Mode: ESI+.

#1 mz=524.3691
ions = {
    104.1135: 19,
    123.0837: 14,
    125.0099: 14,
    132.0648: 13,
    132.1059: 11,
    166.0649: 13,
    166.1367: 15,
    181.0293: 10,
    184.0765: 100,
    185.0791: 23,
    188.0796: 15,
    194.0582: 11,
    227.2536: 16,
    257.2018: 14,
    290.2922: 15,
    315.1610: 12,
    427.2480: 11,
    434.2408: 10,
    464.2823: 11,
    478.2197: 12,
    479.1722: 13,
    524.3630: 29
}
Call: The ion is C26H55NO7P+. This scan alone may not settle the call. It comes off at 483 s.

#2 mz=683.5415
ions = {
    98.1032: 6,
    117.0598: 7,
    164.9333: 11,
    166.1009: 6,
    179.0425: 7,
    193.0905: 8,
    230.1546: 7,
    241.2037: 8,
    252.0288: 6,
    290.1164: 6,
    304.3652: 7,
    304.8682: 6,
    349.2662: 10,
    350.1165: 9,
    351.2490: (26, "C19H36NaO4+"),
    351.2885: 10,
    353.2668: (100, "C19H38NaO4+"),
    354.2698: 16,
    355.2608: 7,
    368.1517: 6,
    511.1806: 6,
    541.4169: 6
}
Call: The ion is C38H76NaO8+. This scan alone may not settle the call. It comes off at 504 s.

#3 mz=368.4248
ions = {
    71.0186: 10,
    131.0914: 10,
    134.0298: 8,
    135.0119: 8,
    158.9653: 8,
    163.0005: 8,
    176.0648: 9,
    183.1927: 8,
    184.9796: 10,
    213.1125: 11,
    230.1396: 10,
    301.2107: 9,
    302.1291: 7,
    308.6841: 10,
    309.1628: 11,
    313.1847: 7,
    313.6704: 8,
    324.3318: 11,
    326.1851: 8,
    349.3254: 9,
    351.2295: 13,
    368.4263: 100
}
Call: Best ion formula, uncertain: C25H54N+. It comes off at 768 s.

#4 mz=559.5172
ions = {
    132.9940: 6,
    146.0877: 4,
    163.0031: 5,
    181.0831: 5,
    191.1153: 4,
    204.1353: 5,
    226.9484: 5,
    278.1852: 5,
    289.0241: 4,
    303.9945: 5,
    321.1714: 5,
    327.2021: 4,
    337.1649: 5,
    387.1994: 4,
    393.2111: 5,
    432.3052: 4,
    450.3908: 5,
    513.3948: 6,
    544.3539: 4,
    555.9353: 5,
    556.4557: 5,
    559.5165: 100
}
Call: Best ion formula, uncertain: C34H68N2NaO2+. This ion alone may not settle the call. It comes off at 648 s.

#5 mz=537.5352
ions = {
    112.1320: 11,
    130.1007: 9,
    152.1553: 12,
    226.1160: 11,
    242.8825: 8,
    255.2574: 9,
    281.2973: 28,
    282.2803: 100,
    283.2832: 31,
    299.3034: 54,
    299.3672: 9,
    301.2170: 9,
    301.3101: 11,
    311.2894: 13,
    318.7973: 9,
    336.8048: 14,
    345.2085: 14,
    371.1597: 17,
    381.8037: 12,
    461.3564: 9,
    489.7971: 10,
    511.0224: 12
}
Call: Best ion formula, uncertain: C34H69N2O2+. It comes off at 644 s.

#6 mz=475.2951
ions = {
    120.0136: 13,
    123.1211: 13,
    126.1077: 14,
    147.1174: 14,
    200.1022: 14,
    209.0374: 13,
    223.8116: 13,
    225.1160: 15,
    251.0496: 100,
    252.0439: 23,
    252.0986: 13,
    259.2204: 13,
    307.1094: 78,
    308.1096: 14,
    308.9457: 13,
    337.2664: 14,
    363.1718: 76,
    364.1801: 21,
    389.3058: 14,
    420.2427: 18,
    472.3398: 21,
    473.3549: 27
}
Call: Best ion formula, uncertain: C28H44O4P+. This scan alone may not settle the call. It comes off at 521 s.

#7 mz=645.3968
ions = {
    86.1056: 8,
    165.0931: 9,
    199.0240: (7, "C8H7O6+"),
    203.0431: 7,
    211.0859: 7,
    245.1091: 8,
    323.2619: 7,
    339.9808: 8,
    344.2237: 7,
    345.2509: 8,
    349.1202: 7,
    468.3619: (11, "C31H48O3+•"),
    469.0723: 10,
    469.3662: (100, "C29H50NaO3+"),
    469.4339: 8,
    469.4686: 8,
    470.3640: 49,
    471.3725: 18,
    530.3591: 7,
    546.3632: 7,
    627.3999: 7,
    645.4014: (15, "precursor")
}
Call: Best ion formula, uncertain: C35H58NaO9+. This scan alone may not settle the call. It comes off at 467 s.

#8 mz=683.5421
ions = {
    51.9803: 5,
    305.2308: (4, "C16H33O5+"),
    351.2490: (15, "C19H36NaO4+"),
    352.2478: 7,
    353.2657: (100, "C19H38NaO4+"),
    354.1632: 4,
    354.2676: 21,
    354.9680: 4,
    357.1360: 5,
    361.1630: 4,
    366.8556: 5
}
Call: The ion is C38H76NaO8+. This scan alone may not settle the call. It comes off at 510 s.

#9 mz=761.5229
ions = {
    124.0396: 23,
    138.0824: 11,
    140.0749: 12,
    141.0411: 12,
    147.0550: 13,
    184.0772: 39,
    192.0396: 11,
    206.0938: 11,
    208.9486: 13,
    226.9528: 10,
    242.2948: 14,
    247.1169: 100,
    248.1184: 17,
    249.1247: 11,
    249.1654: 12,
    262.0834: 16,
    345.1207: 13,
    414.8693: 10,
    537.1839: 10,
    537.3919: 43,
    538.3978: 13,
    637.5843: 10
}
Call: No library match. No formula scored well. Fragments with one fitting formula: 124.0396 C6H6NO2+. It comes off at 796 s.

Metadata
Species: Mus musculus
Mass spectrometer: maXis
Material: duodenum tissue
Extract: methanol-water (7:3)
Method: C18 reverse phase, ESI positive, maXis impact HD
Genotype: germ free
Data set: GF vs. SPF Mouse Duodenum
